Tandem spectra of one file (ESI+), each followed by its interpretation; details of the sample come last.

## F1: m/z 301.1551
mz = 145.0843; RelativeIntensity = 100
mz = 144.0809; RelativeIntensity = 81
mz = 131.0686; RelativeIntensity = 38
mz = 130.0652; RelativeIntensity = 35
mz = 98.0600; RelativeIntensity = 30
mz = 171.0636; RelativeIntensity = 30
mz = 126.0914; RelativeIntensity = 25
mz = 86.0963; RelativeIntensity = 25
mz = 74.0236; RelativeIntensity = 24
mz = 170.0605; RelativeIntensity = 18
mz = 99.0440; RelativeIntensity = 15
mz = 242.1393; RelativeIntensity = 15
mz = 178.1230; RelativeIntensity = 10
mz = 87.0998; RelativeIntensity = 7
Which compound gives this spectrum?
Composition C17H21N2O3+; not identified further. A better scan would help confirm this. Confidence 0.96. RT 264 s.
Fragment ions: 178.1230 = C11H16NO+ | 170.0605 = C11H8NO+ | 144.0809 = C10H10N+ | 130.0652 = C9H8N+ | 126.0914 = C7H12NO+ | 99.0440 = C5H7O2+ | 98.0600 = C5H8NO+ | 86.0963 = C5H12N+ | 74.0236 = C2H4NO2+

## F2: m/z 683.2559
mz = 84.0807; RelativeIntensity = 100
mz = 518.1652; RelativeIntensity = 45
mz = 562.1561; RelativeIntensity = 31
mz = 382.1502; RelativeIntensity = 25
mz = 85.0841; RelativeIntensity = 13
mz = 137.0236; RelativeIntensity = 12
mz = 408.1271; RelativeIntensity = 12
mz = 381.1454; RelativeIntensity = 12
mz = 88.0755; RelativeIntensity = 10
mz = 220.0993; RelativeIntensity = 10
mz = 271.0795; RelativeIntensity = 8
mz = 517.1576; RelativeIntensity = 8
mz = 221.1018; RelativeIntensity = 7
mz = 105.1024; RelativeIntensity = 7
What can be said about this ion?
Small ions: 105.1024 C4H13N2O+, 88.0755 C4H10NO+, 84.0807 C5H10N+. Commonly read as 84.0807 (lysine or pipecolate immonium), though other structures fit. RT 266 s.

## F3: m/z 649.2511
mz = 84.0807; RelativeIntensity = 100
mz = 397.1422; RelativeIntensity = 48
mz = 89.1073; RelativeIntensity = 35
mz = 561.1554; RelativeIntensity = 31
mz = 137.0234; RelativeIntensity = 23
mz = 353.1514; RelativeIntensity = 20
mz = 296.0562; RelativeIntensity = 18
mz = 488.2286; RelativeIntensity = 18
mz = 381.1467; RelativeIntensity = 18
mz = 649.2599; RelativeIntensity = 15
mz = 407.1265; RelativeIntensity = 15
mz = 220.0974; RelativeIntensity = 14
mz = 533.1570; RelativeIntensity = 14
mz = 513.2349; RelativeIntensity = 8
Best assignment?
Small ions: 89.1073 C4H13N2+, 84.0807 C5H10N+. Commonly read as 84.0807 (lysine or pipecolate immonium), though other structures fit. RT 268 s.

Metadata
Organism or sample type: Burkholderia
Instrument: Orbitrap ID-X
Preparation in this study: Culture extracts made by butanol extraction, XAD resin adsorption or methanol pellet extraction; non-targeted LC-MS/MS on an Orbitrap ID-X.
Medium: M9
Method: Orbitrap ID-X LC-MS/MS
Extract: butanol
Data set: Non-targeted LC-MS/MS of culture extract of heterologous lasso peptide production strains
